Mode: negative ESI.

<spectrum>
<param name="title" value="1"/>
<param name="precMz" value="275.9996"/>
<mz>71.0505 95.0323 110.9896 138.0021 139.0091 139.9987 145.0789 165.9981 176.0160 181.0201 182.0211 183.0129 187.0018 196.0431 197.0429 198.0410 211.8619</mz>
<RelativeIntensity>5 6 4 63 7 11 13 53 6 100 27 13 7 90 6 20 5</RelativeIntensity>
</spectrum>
[M-H]- of C9H11NO5S2; best candidate, uncertain: 3-(methylthio)acetaminophen sulfate, CSc1cc(NC(C)=O)ccc1OS(=O)(=O)O. It comes off at 5.3 min. Collision energy 15.
Peak assignments: 71.0505 C4H7O- | 138.0021 C6H4NOS- | 165.9981 C7H4NO2S- | 181.0201 C8H7NO2S-• | 183.0129 C8H7O3S- (loss of CH3NO2S) | 196.0431 C9H10NO2S- (loss of SO3) | 198.0410 C8H8NO5- (loss of CH2S2)
Structure candidates for C9H11NO5S2 [M-H]-, most likely first: 54% 3-(methylthio)acetaminophen sulfate, CSc1cc(NC(C)=O)ccc1OS(=O)(=O)O | 46% something else

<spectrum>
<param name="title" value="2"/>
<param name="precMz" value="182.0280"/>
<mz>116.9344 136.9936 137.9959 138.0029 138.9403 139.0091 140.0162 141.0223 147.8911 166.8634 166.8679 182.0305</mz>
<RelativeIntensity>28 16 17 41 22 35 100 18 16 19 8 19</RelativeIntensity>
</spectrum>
Best ion formula, uncertain: C8H8NO2S-. It comes off at 5.4 min. Collision energy 15.

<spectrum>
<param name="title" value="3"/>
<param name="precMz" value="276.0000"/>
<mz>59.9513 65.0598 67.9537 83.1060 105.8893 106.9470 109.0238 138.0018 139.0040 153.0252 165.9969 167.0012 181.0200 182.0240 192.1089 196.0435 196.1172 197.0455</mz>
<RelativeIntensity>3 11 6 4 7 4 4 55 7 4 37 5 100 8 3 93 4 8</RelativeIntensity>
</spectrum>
[M-H]- of C9H11NO5S2; best candidate, uncertain: 3-(methylthio)acetaminophen sulfate, CSc1cc(NC(C)=O)ccc1OS(=O)(=O)O. It comes off at 5.4 min. Collision energy 15.
Peak assignments: 138.0018 C6H4NOS- | 165.9969 C7H4NO2S- | 181.0200 C8H7NO2S-• | 196.0435 C9H10NO2S- (loss of SO3)
Structure candidates for C9H11NO5S2 [M-H]-, most likely first: 64% 3-(methylthio)acetaminophen sulfate, CSc1cc(NC(C)=O)ccc1OS(=O)(=O)O | 36% something else

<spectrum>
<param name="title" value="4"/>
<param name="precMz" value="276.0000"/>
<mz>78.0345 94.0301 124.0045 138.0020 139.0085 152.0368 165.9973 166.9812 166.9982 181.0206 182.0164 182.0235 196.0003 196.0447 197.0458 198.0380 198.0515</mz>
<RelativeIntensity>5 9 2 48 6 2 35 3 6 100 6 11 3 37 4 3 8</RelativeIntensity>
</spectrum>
[M-H]- of C9H11NO5S2; best candidate, uncertain: 3-(methylthio)acetaminophen sulfate, CSc1cc(NC(C)=O)ccc1OS(=O)(=O)O. It comes off at 5.4 min. Collision energy 15.
Peak assignments: 78.0345 C5H4N- | 94.0301 C5H4NO- | 138.0020 C6H4NOS- | 165.9973 C7H4NO2S- | 181.0206 C8H7NO2S-• | 196.0447 C9H10NO2S- (loss of SO3)
Structure candidates for C9H11NO5S2 [M-H]-, most likely first: 54% 3-(methylthio)acetaminophen sulfate, CSc1cc(NC(C)=O)ccc1OS(=O)(=O)O | 46% something else

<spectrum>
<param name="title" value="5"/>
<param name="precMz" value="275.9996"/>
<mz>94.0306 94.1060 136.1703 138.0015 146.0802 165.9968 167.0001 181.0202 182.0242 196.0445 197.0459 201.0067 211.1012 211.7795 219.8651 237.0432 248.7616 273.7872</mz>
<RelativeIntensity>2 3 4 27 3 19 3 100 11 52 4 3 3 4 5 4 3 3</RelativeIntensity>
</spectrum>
[M-H]- of C9H11NO5S2; best candidate, uncertain: 3-(methylthio)acetaminophen sulfate, CSc1cc(NC(C)=O)ccc1OS(=O)(=O)O. It comes off at 5.5 min. Collision energy 15.
Peak assignments: 138.0015 C6H4NOS- | 165.9968 C7H4NO2S- | 181.0202 C8H7NO2S-• | 196.0445 C9H10NO2S- (loss of SO3)
Structure candidates for C9H11NO5S2 [M-H]-, most likely first: 53% 3-(methylthio)acetaminophen sulfate, CSc1cc(NC(C)=O)ccc1OS(=O)(=O)O | 47% something else

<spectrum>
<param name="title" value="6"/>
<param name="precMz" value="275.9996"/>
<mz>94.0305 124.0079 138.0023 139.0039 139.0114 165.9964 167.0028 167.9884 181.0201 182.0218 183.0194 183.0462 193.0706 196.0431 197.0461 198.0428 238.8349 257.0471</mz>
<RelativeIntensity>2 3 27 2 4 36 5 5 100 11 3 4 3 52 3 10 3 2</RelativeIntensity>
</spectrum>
[M-H]- of C9H11NO5S2; best candidate, uncertain: 3-(methylthio)acetaminophen sulfate, CSc1cc(NC(C)=O)ccc1OS(=O)(=O)O. It comes off at 5.5 min. Collision energy 15.
Peak assignments: 138.0023 C6H4NOS- | 165.9964 C7H4NO2S- | 181.0201 C8H7NO2S-• | 196.0431 C9H10NO2S- (loss of SO3)
Structure candidates for C9H11NO5S2 [M-H]-, most likely first: 64% 3-(methylthio)acetaminophen sulfate, CSc1cc(NC(C)=O)ccc1OS(=O)(=O)O | 36% something else

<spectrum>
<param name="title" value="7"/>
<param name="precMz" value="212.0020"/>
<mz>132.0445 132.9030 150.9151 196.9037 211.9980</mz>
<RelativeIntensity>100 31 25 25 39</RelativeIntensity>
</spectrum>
Likely formula C8H7NO4S ([M-H]-, ion C8H6NO4S-). It comes off at 5.5 min. Collision energy 15.
Peak assignments: 132.0445 C8H6NO- (loss of SO3)
Structure candidates for C8H7NO4S [M-H]-, most likely first: 26% Indoxyl sulfate, O=S(=O)(O)Oc1c[nH]c2ccccc12 | 74% something else

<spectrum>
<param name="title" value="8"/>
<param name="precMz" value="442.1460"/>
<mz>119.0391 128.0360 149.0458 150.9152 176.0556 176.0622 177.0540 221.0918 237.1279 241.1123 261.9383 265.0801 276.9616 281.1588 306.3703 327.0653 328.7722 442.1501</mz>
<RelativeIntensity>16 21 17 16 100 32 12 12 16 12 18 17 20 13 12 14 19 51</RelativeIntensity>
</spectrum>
Best ion formula, uncertain: C19H20N7O6-. It comes off at 5.5 min. Collision energy 15.
Peak assignments: 128.0360 C5H6NO3- | 149.0458 C5H9O5- | 176.0622 C14H8-• | 177.0540 C6H5N6O- | 241.1123 C15H15NO2-• | 265.0801 C10H11N5O4-• | 442.1501 precursor
Structure candidates for C19H21N7O6 [M-H]-, most likely first: 40% Dihydrofolic acid, Nc1nc(=O)c2c([nH]1)NCC(CNc1ccc(C(=O)NC(CCC(=O)O)C(=O)O)cc1)=N2 | 6% N=C1N=C(O)C2=NC(CNc3ccc(C(=O)NC(CCC(=O)O)C(=O)O)cc3)CNC2=N1 | 54% something else

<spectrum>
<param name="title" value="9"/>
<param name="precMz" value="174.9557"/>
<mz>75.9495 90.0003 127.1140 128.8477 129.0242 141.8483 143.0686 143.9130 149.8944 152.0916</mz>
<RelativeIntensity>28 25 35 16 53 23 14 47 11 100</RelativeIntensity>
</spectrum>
Best ion formula, uncertain: CH5O6P2-. Some main peaks are unassigned, so the spectrum may be mixed. It comes off at 5.5 min. Collision energy 15.

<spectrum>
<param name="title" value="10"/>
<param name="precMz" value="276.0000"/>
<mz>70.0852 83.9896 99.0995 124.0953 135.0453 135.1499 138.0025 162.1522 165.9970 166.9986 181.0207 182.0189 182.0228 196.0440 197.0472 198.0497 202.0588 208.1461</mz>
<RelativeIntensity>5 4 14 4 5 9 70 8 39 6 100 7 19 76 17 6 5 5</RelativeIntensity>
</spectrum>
[M-H]- of C9H11NO5S2; best candidate, uncertain: 3-(methylthio)acetaminophen sulfate, CSc1cc(NC(C)=O)ccc1OS(=O)(=O)O. It comes off at 5.6 min. Collision energy 15.
Peak assignments: 135.0453 C8H7O2- | 138.0025 C6H4NOS- | 165.9970 C7H4NO2S- | 181.0207 C8H7NO2S-• | 196.0440 C9H10NO2S- (loss of SO3)
Structure candidates for C9H11NO5S2 [M-H]-, most likely first: 53% 3-(methylthio)acetaminophen sulfate, CSc1cc(NC(C)=O)ccc1OS(=O)(=O)O | 47% something else

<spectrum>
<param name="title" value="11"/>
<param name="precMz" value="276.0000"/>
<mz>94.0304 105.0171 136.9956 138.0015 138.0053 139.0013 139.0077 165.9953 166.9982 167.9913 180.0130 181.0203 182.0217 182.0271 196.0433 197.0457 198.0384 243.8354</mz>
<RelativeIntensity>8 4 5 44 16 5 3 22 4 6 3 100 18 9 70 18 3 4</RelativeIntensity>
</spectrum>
[M-H]- of C9H11NO5S2; best candidate, uncertain: 3-(methylthio)acetaminophen sulfate, CSc1cc(NC(C)=O)ccc1OS(=O)(=O)O. It comes off at 5.6 min. Collision energy 15.
Peak assignments: 94.0304 C5H4NO- | 138.0015 C6H4NOS- | 181.0203 C8H7NO2S-• | 182.0271 C8H8NO2S- (loss of CH2O3S) | 196.0433 C9H10NO2S- (loss of SO3)
Structure candidates for C9H11NO5S2 [M-H]-, most likely first: 53% 3-(methylthio)acetaminophen sulfate, CSc1cc(NC(C)=O)ccc1OS(=O)(=O)O | 47% something else

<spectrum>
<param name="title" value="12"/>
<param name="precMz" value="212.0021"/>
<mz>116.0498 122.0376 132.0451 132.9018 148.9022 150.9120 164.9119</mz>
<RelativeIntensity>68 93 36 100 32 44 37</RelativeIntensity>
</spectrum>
Best ion formula, uncertain: C8H6NO4S-. Some main peaks are unassigned, so the spectrum may be mixed. It comes off at 5.6 min. Collision energy 15.

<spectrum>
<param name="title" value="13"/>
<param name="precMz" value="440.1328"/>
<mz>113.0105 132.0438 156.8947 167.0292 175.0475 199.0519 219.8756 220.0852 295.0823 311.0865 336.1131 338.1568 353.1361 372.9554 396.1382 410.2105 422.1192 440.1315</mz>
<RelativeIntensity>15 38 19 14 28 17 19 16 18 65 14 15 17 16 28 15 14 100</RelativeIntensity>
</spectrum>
[M-H]- of C19H19N7O6; best candidate, uncertain: folic acid, Nc1nc(=O)c2nc(CNc3ccc(C(=O)NC(CCC(=O)O)C(=O)O)cc3)cnc2[nH]1. It comes off at 5.6 min. Collision energy 15.
Peak assignments: 175.0475 C4H7N4O4- | 199.0519 C11H7N2O2- | 220.0852 C9H10N5O2- | 311.0865 C11H13N5O6-• | 336.1131 C17H14N5O3- | 353.1361 C17H17N6O3- (loss of C2HNO3) | 440.1315 precursor
Structure candidates for C19H19N7O6 [M-H]-, most likely first: 56% folic acid, Nc1nc(=O)c2nc(CNc3ccc(C(=O)NC(CCC(=O)O)C(=O)O)cc3)cnc2[nH]1 | 3% Nc1nc2ncc(NCc3ccc(C(=O)NC(CCC(=O)O)C(=O)O)cc3)nc2c(=O)[nH]1 | 41% something else

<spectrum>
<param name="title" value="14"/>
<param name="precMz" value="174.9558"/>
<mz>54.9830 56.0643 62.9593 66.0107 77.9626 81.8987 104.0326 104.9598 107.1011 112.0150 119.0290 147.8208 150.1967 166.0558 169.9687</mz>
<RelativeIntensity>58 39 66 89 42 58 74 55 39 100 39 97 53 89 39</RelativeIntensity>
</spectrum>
Best ion formula, uncertain: CH5O6P2-. Some main peaks are unassigned, so the spectrum may be mixed. It comes off at 5.6 min. Collision energy 15.

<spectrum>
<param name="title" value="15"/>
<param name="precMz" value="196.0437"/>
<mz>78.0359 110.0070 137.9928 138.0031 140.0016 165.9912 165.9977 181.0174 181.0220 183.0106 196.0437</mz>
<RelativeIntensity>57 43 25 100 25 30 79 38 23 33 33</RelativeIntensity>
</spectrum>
Best ion formula, uncertain: C9H10NO2S-. It comes off at 5.6 min. Collision energy 15.
Peak assignments: 78.0359 C5H4N- | 110.0070 C5H4NS- (loss of C4H6O2) | 138.0031 C6H4NOS- (loss of C3H6O) | 165.9977 C7H4NO2S- (loss of C2H6) | 196.0437 precursor

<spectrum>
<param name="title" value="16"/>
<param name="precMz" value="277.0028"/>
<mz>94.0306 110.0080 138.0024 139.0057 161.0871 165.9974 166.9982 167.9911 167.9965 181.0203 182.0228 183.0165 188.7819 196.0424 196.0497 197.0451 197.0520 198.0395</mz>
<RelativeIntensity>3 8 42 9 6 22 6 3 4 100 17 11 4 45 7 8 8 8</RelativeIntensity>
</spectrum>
Likely formula C9H11NO5S2 ([M-H]-, ion C9H10NO5S2-). What was isolated is the M+1 isotope of that ion. It comes off at 5.6 min. Collision energy 15.

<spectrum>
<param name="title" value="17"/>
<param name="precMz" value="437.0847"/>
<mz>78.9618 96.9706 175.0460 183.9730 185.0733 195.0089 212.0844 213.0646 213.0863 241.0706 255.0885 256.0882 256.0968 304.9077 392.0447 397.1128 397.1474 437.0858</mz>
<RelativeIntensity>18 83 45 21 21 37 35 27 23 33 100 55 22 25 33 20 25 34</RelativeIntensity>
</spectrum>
Best ion formula, uncertain: C17H18N4O8P-. It comes off at 5.6 min. Collision energy 15.

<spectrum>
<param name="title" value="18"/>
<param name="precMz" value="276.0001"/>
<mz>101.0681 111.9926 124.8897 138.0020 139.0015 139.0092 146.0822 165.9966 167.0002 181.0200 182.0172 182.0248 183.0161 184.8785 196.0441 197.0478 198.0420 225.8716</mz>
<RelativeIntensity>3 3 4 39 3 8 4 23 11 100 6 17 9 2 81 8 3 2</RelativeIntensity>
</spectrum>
[M-H]- of C9H11NO5S2; best candidate, uncertain: 3-(methylthio)acetaminophen sulfate, CSc1cc(NC(C)=O)ccc1OS(=O)(=O)O. It comes off at 5.6 min. Collision energy 15.
Peak assignments: 138.0020 C6H4NOS- | 165.9966 C7H4NO2S- | 181.0200 C8H7NO2S-• | 196.0441 C9H10NO2S- (loss of SO3)
Structure candidates for C9H11NO5S2 [M-H]-, most likely first: 53% 3-(methylthio)acetaminophen sulfate, CSc1cc(NC(C)=O)ccc1OS(=O)(=O)O | 47% something else

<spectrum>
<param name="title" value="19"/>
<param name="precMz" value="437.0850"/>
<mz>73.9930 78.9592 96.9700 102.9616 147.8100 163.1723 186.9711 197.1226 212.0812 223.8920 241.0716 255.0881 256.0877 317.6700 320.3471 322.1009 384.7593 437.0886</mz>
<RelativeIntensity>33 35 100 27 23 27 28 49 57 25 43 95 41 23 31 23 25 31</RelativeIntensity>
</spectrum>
Likely Cc1cc2nc3c(O)nc(=O)nc-3n(CC(O)C(O)C3COP(=O)(O)O3)c2cc1C (C17H19N4O8P, [M-H]-). It comes off at 5.7 min. Collision energy 15.

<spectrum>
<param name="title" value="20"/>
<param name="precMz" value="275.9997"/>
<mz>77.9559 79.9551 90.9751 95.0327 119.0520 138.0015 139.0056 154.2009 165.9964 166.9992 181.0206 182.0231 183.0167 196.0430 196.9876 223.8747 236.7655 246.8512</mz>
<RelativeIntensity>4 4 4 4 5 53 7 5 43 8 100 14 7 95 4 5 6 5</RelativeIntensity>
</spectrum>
[M-H]- of C9H11NO5S2; best candidate, uncertain: 3-(methylthio)acetaminophen sulfate, CSc1cc(NC(C)=O)ccc1OS(=O)(=O)O. It comes off at 5.7 min. Collision energy 15.
Peak assignments: 138.0015 C6H4NOS- | 165.9964 C7H4NO2S- | 181.0206 C8H7NO2S-• | 196.0430 C9H10NO2S- (loss of SO3)
Structure candidates for C9H11NO5S2 [M-H]-, most likely first: 53% 3-(methylthio)acetaminophen sulfate, CSc1cc(NC(C)=O)ccc1OS(=O)(=O)O | 47% something else

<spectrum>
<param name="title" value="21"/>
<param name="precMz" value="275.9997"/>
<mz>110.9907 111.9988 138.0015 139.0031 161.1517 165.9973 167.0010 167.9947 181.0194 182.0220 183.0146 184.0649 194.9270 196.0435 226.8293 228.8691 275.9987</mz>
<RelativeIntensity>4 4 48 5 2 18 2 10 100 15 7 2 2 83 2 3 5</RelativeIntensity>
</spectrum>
[M-H]- of C9H11NO5S2; best candidate, uncertain: 3-(methylthio)acetaminophen sulfate, CSc1cc(NC(C)=O)ccc1OS(=O)(=O)O. Likely class: Organic sulfuric acids and derivatives. It comes off at 5.7 min. Collision energy 15.
Peak assignments: 138.0015 C6H4NOS- | 165.9973 C7H4NO2S- | 181.0194 C8H7NO2S-• | 196.0435 C9H10NO2S- (loss of SO3) | 275.9987 precursor
Structure candidates for C9H11NO5S2 [M-H]-, most likely first: 65% 3-(methylthio)acetaminophen sulfate, CSc1cc(NC(C)=O)ccc1OS(=O)(=O)O | 35% something else

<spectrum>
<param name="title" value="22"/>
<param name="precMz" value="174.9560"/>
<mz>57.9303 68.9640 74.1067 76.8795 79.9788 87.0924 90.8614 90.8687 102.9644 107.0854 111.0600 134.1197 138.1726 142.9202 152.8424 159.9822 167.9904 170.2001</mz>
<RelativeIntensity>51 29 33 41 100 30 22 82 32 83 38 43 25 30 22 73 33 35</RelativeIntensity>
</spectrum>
Best ion formula, uncertain: CH5O6P2-. Some main peaks are unassigned, so the spectrum may be mixed. It comes off at 5.8 min. Collision energy 15.

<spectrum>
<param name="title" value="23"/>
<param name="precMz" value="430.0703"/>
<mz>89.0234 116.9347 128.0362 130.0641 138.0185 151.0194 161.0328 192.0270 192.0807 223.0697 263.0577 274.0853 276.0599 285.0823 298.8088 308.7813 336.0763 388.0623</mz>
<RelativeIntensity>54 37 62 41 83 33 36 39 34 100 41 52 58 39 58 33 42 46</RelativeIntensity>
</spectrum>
Precursor loses C2H2O to 388.0623. It comes off at 5.9 min. Collision energy 15.

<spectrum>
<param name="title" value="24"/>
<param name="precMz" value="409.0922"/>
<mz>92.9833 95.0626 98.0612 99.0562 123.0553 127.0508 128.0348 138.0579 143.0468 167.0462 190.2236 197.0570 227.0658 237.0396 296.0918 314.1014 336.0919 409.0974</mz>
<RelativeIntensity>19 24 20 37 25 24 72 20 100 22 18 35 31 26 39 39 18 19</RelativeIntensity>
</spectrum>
No confident match or formula. It comes off at 5.9 min. Collision energy 15.

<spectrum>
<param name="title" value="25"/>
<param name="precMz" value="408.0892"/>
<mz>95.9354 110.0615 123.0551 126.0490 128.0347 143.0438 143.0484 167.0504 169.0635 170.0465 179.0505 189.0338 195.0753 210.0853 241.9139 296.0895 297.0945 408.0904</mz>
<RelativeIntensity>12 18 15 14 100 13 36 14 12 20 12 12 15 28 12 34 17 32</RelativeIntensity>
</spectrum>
No confident match or formula. It comes off at 5.9 min. Collision energy 15.

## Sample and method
Acquired on: Waters SYNAPT G2-S
